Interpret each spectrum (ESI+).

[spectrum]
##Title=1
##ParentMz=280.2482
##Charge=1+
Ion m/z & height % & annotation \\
57.070 & 20 & C4H9+ \\
71.086 & 29 & C5H11+ \\
81.070 & 6 & C6H9+ \\
82.945 & 8 &  \\
83.086 & 5 & C6H11+ \\
89.060 & 78 &  \\
90.063 & 4 &  \\
97.101 & 5 & C7H13+ \\
133.086 & 19 &  \\
151.097 & 100 & C6H15O4+ \\
152.100 & 7 &  \\
225.102 & 5 &  \\
240.268 & 5 &  \\
263.222 & 5 & C14H31O4+ (loss of NH3) \\
Assignment: [M+NH4]+ of C14H30O4; best candidate, uncertain: 2-[2-(2-octoxyethoxy)ethoxy]ethanol, CCCCCCCCOCCOCCOCCO. Confidence 0.56. Retention time: 282 s.
Possible structures for C14H30O4 [M+NH4]+ (probability): 2-[2-(2-octoxyethoxy)ethoxy]ethanol, CCCCCCCCOCCOCCOCCO (0.56); 2-[2-[2-(2-ethylhexoxy)ethoxy]ethoxy]ethanol, CCCCC(CC)COCCOCCOCCO (0.03); none of these (0.41)

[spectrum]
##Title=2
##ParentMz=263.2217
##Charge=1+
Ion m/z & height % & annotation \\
57.070 & 31 & C4H9+ \\
58.074 & 6 &  \\
71.086 & 33 & C5H11+ \\
71.096 & 6 &  \\
80.948 & 7 &  \\
89.060 & 100 &  \\
91.889 & 6 &  \\
109.016 & 6 &  \\
109.101 & 8 & C8H13+ \\
114.093 & 5 &  \\
128.954 & 55 &  \\
133.086 & 10 &  \\
151.096 & 55 & C6H15O4+ \\
179.163 & 5 &  \\
Assignment: [M+H]+ of C14H30O4; best candidate, uncertain: 2-[2-(2-octoxyethoxy)ethoxy]ethanol, CCCCCCCCOCCOCCOCCO. Confidence 0.69. Retention time: 282 s.
Possible structures for C14H30O4 [M+H]+ (probability): 2-[2-(2-octoxyethoxy)ethoxy]ethanol, CCCCCCCCOCCOCCOCCO (0.69); 2-[2-[2-(2-ethylhexoxy)ethoxy]ethoxy]ethanol, CCCCC(CC)COCCOCCOCCO (0.04); none of these (0.27)

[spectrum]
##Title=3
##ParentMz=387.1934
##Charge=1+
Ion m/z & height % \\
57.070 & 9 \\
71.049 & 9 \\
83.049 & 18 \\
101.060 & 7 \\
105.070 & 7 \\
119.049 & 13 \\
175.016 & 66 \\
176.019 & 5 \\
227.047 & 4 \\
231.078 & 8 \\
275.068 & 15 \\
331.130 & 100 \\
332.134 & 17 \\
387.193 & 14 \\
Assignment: Tentative composition C21H27N2O5+. Retention time: 283 s.

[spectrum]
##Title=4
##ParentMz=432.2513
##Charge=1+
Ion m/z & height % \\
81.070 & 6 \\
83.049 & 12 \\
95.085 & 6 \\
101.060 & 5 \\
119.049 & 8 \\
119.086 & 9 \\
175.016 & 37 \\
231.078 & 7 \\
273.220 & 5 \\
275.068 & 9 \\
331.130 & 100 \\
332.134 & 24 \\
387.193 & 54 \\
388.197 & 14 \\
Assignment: Neutral losses: C2H7N to 387.193. Fragments with one fitting formula: 119.086 C9H11+, 95.085 C7H11+, 83.049 C5H7O+, 81.070 C6H9+. Retention time: 283 s.

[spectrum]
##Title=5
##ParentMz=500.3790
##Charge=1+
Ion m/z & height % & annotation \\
57.070 & 20 & C4H9+ \\
69.070 & 2 &  \\
71.086 & 29 & C5H11+ \\
73.065 & 3 &  \\
81.070 & 3 &  \\
87.044 & 6 & C4H7O2+ \\
89.060 & 100 & C4H9O2+ \\
90.977 & 2 &  \\
95.086 & 4 & C7H11+ \\
117.091 & 3 &  \\
133.086 & 59 & C6H13O3+ \\
134.090 & 4 &  \\
177.112 & 14 & C8H17O4+ \\
371.228 & 5 & C16H35O9+ \\
Assignment: [M+NH4]+ of C24H50O9; best candidate, uncertain: CCCCCCCCOCCOCCOCCOCCOCCOCCOCCOCCO. Confidence 0.64. Retention time: 284 s.
Possible structures for C24H50O9 [M+NH4]+ (probability): CCCCCCCCOCCOCCOCCOCCOCCOCCOCCOCCO (0.64); none of these (0.36)

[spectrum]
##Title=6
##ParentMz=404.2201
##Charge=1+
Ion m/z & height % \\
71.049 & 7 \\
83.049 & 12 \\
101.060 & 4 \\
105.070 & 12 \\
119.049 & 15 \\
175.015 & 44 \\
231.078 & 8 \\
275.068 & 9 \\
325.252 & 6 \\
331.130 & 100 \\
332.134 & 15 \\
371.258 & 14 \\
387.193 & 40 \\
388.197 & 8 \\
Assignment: Neutral losses: NH3 to 387.193. Fragments with one fitting formula: 105.070 C8H9+, 83.049 C5H7O+, 71.049 C4H7O+. Retention time: 284 s.

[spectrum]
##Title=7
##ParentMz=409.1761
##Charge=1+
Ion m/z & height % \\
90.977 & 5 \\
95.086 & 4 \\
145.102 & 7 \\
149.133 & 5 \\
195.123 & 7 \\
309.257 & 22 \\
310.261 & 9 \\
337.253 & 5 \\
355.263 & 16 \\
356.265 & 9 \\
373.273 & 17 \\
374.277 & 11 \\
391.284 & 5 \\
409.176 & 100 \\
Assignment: Fragments with one fitting formula: 149.133 C11H17+, 145.102 C11H13+, 95.086 C7H11+. Retention time: 284 s.

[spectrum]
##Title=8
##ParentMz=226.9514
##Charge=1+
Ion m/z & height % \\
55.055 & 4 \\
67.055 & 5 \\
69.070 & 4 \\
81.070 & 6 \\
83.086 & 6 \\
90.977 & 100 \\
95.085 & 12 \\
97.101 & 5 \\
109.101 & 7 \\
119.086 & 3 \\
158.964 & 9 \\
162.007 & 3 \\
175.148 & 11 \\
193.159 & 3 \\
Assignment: Likely salt cluster ion: C3H3O6Na4+. Confidence 0.97. Retention time: 284 s.

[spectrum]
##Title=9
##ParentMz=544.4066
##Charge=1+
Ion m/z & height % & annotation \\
57.070 & 18 & C4H9+ \\
71.086 & 29 & C5H11+ \\
73.065 & 6 & C4H9O+ \\
87.044 & 8 & C4H7O2+ \\
89.060 & 100 & C4H9O2+ \\
90.063 & 5 &  \\
113.133 & 4 &  \\
117.091 & 4 & C6H13O2+ \\
133.086 & 48 & C6H13O3+ \\
177.112 & 13 & C8H17O4+ \\
240.064 & 3 &  \\
285.243 & 4 &  \\
406.384 & 3 &  \\
406.871 & 3 &  \\
Assignment: [M+NH4]+ of C26H54O10; best candidate, uncertain: CCCCCCCCOCCOCCOCCOCCOCCOCCOCCOCCOCCO. Class: Organooxygen compounds. Confidence 0.57. Retention time: 285 s.
Possible structures for C26H54O10 [M+NH4]+ (probability): CCCCCCCCOCCOCCOCCOCCOCCOCCOCCOCCOCCO (0.57); CCCCC(CC)COCCOCCOCCOCCOCCOCCOCCOCCOCCO (0.07); none of these (0.36)

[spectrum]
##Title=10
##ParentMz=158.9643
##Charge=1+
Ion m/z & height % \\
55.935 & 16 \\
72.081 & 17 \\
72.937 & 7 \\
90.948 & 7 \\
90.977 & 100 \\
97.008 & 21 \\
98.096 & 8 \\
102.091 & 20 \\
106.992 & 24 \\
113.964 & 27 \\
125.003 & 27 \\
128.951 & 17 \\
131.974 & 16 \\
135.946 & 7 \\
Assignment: Likely inorganic or metal-containing ion. This scan alone may not settle the call. Confidence 0.78. Retention time: 286 s.

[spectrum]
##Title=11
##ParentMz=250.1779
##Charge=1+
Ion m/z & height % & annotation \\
67.055 & 31 & C5H7+ \\
71.049 & 11 & C4H7O+ \\
80.948 & 14 &  \\
81.070 & 51 & C6H9+ \\
93.070 & 13 & C7H9+ \\
95.049 & 9 & C6H7O+ \\
95.085 & 54 & C7H11+ \\
109.101 & 42 & C8H13+ \\
119.086 & 10 & C9H11+ \\
121.101 & 21 & C9H13+ \\
123.117 & 11 & C9H15+ \\
135.117 & 16 & C10H15+ \\
149.132 & 15 & C11H17+ \\
250.177 & 100 & C13H25NNaO2+ (precursor) \\
Assignment: Tentative composition C13H25NNaO2+. This ion alone may not settle the call. Confidence 0.89. Retention time: 286 s.

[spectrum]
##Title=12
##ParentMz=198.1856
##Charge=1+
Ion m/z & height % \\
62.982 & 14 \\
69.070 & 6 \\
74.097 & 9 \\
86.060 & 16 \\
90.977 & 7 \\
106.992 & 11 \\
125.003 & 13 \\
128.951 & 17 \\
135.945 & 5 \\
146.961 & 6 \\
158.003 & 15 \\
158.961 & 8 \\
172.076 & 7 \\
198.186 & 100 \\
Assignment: Composition C12H24NO+; not identified further. This scan alone may not settle the call. Retention time: 287 s.

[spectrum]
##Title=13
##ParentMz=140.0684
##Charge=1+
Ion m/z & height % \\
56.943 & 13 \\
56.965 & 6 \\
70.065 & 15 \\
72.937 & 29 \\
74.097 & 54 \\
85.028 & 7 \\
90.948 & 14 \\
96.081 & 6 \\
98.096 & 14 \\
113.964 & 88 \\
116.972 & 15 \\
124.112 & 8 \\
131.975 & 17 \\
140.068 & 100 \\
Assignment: Fragments with one fitting formula: 70.065 C4H8N+. Retention time: 288 s.

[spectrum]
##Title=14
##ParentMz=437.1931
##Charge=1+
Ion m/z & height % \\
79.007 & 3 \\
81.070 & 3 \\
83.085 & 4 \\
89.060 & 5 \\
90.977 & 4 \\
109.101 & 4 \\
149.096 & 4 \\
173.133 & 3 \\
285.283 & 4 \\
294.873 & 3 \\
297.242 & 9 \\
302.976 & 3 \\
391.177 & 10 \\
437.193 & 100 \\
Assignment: Tentative composition C24H30NaO6+. This scan alone may not settle the call. Retention time: 288 s.

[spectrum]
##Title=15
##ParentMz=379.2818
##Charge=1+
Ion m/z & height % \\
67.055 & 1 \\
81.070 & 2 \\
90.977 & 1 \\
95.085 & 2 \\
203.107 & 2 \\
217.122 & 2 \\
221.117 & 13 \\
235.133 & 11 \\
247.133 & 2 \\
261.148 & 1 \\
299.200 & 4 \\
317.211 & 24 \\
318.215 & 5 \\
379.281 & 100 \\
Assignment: Fragments with one fitting formula: 95.085 C7H11+, 81.070 C6H9+, 67.055 C5H7+. Retention time: 289 s.

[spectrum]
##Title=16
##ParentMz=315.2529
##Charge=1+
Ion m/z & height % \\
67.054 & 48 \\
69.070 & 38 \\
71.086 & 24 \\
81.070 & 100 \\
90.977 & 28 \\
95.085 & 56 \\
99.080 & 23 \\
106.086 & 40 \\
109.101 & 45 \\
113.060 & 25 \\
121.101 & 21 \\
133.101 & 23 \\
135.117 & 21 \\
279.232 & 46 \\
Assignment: Neutral losses: 2 H2O to 279.232. Fragments with one fitting formula: 113.060 C6H9O2+, 109.101 C8H13+, 106.086 C4H12NO2+, 99.080 C6H11O+, 95.085 C7H11+, 81.070 C6H9+, 71.086 C5H11+, 69.070 C5H9+, 67.054 C5H7+. Retention time: 289 s.

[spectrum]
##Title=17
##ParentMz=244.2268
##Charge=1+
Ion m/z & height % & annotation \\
69.070 & 22 & C5H9+ \\
83.086 & 29 & C6H11+ \\
95.086 & 54 & C7H11+ \\
107.086 & 23 & C8H11+ \\
107.967 & 27 &  \\
109.101 & 30 & C8H13+ \\
121.101 & 36 & C9H13+ \\
149.133 & 34 & C11H17+ (loss of C3H13NO2) \\
151.148 & 39 & C11H19+ (loss of C3H11NO2) \\
180.175 & 39 & C12H22N+ (loss of C2H8O2) \\
191.180 & 58 & C14H23+ (loss of 2 H2O + NH3) \\
226.180 & 100 &  \\
227.184 & 21 &  \\
227.201 & 50 & C14H27O2+ (loss of NH3) \\
Assignment: Composition C14H30NO2+; not identified further. Confidence 0.97. Retention time: 292 s.

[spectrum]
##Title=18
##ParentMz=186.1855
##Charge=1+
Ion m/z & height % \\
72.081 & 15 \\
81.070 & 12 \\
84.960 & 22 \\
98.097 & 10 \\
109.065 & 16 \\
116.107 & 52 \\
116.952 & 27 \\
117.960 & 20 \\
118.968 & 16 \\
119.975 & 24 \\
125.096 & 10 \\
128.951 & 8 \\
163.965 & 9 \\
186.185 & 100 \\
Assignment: C11H24NO+; most likely C11H23NO as [M+H]+. No structure assigned. Retention time: 292 s.

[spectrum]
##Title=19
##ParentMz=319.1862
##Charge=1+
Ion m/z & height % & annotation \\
55.055 & 31 & C4H7+ \\
56.050 & 45 & C3H6N+ \\
56.063 & 19 &  \\
81.070 & 22 & C6H9+ \\
83.049 & 37 & C5H7O+ \\
83.086 & 18 & C6H11+ \\
84.044 & 81 & C4H6NO+ \\
86.060 & 27 & C4H8NO+ \\
95.086 & 19 & C7H11+ \\
107.086 & 29 & C8H11+ \\
122.109 & 37 &  \\
123.117 & 100 & C9H15+ \\
125.096 & 61 & C8H13O+ \\
170.118 & 23 & C9H16NO2+ \\
Assignment: C14H27N2O6+; most likely C14H23NO6 as [M+NH4]+. No structure assigned. Class: Fatty Acyls. This ion alone may not settle the call. Confidence 0.90. Retention time: 292 s.

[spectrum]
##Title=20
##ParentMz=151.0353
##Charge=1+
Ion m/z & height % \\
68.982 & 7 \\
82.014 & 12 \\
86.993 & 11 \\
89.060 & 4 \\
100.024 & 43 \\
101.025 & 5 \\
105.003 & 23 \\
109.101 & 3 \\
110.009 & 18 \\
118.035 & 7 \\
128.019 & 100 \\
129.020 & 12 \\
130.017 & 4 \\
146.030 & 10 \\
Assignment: Likely magnesium adduct ion: MgC5H7N2O2+. Confidence 0.79. Retention time: 293 s.

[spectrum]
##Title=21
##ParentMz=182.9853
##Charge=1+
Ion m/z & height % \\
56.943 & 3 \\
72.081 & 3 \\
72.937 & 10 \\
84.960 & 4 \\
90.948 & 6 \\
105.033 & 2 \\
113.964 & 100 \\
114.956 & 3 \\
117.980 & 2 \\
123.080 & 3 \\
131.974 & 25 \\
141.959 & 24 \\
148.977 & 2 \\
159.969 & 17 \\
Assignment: Likely inorganic or metal-containing ion. Confidence 0.80. Retention time: 294 s.

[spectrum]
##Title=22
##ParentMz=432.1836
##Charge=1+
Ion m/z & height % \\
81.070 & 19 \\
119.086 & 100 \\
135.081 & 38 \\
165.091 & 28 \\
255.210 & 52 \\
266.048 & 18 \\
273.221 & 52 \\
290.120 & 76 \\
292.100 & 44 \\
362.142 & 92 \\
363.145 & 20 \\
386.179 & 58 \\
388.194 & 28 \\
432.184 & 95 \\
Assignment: Neutral losses: CO2 to 388.194, CH2O2 to 386.179. Formula candidates: C23H30NO5S+, score 0.89. The first would be C23H29NO5S as [M+H]+. If C23H30NO5S+: assigned ions: 388.194 C22H30NO3S+, 386.179 C22H28NO3S+, 362.142 C19H24NO4S+, 292.100 C15H18NO3S+, 290.120 C16H20NO2S+, 266.048 C12H12NO4S+, 255.210 C19H27+, 165.091 C10H13O2+, 135.081 C9H11O+, 119.086 C9H11+, 81.070 C6H9+. Retention time: 294 s.

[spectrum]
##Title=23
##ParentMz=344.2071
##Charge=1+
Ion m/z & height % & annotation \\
56.050 & 21 & C3H6N+ \\
58.066 & 13 & C3H8N+ \\
69.070 & 29 & C5H9+ \\
81.070 & 69 & C6H9+ \\
89.060 & 23 & C4H9O2+ \\
95.086 & 17 & C7H11+ \\
107.086 & 18 & C8H11+ \\
109.101 & 16 & C8H13+ \\
121.101 & 17 & C9H13+ \\
123.117 & 100 & C9H15+ \\
124.121 & 13 &  \\
129.055 & 23 & C6H9O3+ \\
138.128 & 20 & C9H16N+ \\
219.175 & 16 & C15H23O+ \\
Assignment: C17H30NO6+; most likely C17H29NO6 as [M+H]+. No structure assigned. Confidence 0.84. Retention time: 296 s.

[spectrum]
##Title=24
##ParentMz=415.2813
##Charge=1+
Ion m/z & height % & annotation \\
81.070 & 12 & C6H9+ \\
95.085 & 9 & C7H11+ \\
107.086 & 9 & C8H11+ \\
109.101 & 9 & C8H13+ \\
113.060 & 6 & C6H9O2+ \\
119.086 & 70 & C9H11+ \\
120.089 & 7 &  \\
121.101 & 9 & C9H13+ \\
133.101 & 6 & C10H13+ \\
173.133 & 6 & C13H17+ \\
215.179 & 26 & C16H23+ \\
357.279 & 6 & C24H37O2+ (loss of H3NaO2) \\
397.309 & 12 &  \\
415.282 & 100 & C24H40NaO4+ (precursor) \\
Assignment: Tentative composition C24H40NaO4+. Confidence 0.76. Retention time: 298 s.
Possible structures for C24H40O4 [M+Na]+ (probability): Deoxycholic acid, CC(CCC(=O)O)C1CCC2C3CCC4CC(O)CCC4(C)C3CC(O)C12C (0.10); ChenoDeoxyCholic acid, CC(CCC(=O)O)C1CCC2C3C(O)CC4CC(O)CCC4(C)C3CCC12C (0.10); Hyodeoxycholic acid, CC(CCC(=O)O)C1CCC2C3CC(O)C4CC(O)CCC4(C)C3CCC12C (0.05); CC(CCC(=O)O)C1CCC2C3CCC4CC(O)CCC4(C)C3C(O)CC12C (0.04); Isodeoxycholic acid, CC(CCC(=O)O)C1CCC2C3C(O)CC4CCCCC4(C)C3CC(O)C12C (0.03); none of these (0.68)

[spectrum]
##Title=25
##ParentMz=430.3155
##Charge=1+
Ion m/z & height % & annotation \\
67.055 & 41 & C5H7+ \\
81.034 & 90 & C5H5O+ \\
81.070 & 43 & C6H9+ \\
95.086 & 34 & C7H11+ \\
107.086 & 35 & C8H11+ \\
119.086 & 100 & C9H11+ \\
121.065 & 29 & C8H9O+ \\
121.101 & 35 & C9H13+ \\
131.086 & 33 & C10H11+ \\
133.101 & 32 & C10H13+ \\
135.081 & 51 & C9H11O+ \\
193.123 & 41 & C12H17O2+ \\
195.138 & 91 & C12H19O2+ \\
235.169 & 33 & C15H23O2+ \\
Assignment: Tentative composition C23H44NO6+. Confidence 0.63. Retention time: 298 s.

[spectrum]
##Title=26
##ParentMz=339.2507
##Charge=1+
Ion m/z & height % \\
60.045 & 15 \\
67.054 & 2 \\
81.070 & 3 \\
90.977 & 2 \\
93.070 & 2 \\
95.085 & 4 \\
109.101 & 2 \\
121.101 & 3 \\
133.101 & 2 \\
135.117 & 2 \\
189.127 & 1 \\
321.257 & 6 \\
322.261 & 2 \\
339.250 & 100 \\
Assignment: Composition C18H36NaO4+; not identified further. Retention time: 300 s.

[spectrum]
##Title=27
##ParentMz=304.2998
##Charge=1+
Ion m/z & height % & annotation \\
58.066 & 12 & C3H8N+ \\
67.055 & 4 & C5H7+ \\
69.070 & 5 & C5H9+ \\
81.070 & 4 & C6H9+ \\
90.977 & 17 &  \\
91.054 & 46 & C7H7+ \\
92.057 & 4 &  \\
95.085 & 6 & C7H11+ \\
109.065 & 5 &  \\
109.101 & 5 & C8H13+ \\
121.101 & 5 & C9H13+ \\
199.170 & 4 &  \\
212.237 & 21 & C14H30N+ (loss of C7H8) \\
304.300 & 100 & C21H38N+ (precursor) \\
Assignment: [M]+ of C21H38N; probably Benzododecinium, CCCCCCCCCCCC[N+](C)(C)Cc1ccccc1 or a near isomer. Confidence 0.85. Retention time: 300 s.
Possible structures for C21H38N [M]+ (probability): Benzododecinium, CCCCCCCCCCCC[N+](C)(C)Cc1ccccc1 (0.85); none of these (0.15)

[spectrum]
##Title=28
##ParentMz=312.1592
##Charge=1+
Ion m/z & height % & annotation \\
69.070 & 15 & C5H9+ \\
84.081 & 6 & C5H10N+ tetrahydropyridinium (piperidine type) \\
86.096 & 9 & C5H12N+ (*N1CCCCC1) \\
112.076 & 51 & C6H10NO+ (*C(=O)N1CCCCC1) \\
131.049 & 8 & C9H7O+ \\
141.070 & 20 & C11H9+ \\
161.060 & 6 & C10H9O2+ \\
169.065 & 52 & C12H9O+ \\
170.068 & 7 &  \\
197.060 & 16 & C13H9O2+ \\
199.076 & 20 & C13H11O2+ (*C=CC=CC=Cc1ccc2c(c1)OCO2) \\
227.070 & 100 & C14H11O3+ (*C(=O)C=CC=CC=Cc1ccc2c(c1)OCO2) \\
228.073 & 18 &  \\
312.159 & 21 & C19H22NO3+ (precursor) \\
Assignment: Likely Piperettine, O=C(C=CC=CC=Cc1ccc2c(c1)OCO2)N1CCCCC1 (C19H21NO3, [M+H]+). Confidence 0.72. Retention time: 300 s.
Possible structures for C19H21NO3 [M+H]+ (probability): Piperettine, O=C(C=CC=CC=Cc1ccc2c(c1)OCO2)N1CCCCC1 (0.72); none of these (0.28)

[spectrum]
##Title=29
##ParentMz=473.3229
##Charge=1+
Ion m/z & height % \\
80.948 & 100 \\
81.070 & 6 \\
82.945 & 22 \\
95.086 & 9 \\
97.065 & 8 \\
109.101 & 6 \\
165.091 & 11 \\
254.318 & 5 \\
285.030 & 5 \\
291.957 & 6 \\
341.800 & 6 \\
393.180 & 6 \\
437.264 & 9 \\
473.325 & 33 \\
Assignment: Composition C27H46NaO5+; not identified further. This ion alone may not settle the call. Much of the strong signal is not assigned to this ion. Retention time: 301 s.

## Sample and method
Organism: Homo sapiens
MS platform: Q Exactive
Study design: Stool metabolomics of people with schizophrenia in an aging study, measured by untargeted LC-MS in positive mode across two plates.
Method: positive mode, Q Exactive
Material: stool
Clinical group: schizophrenia
Study: Schizophrenia and aging study
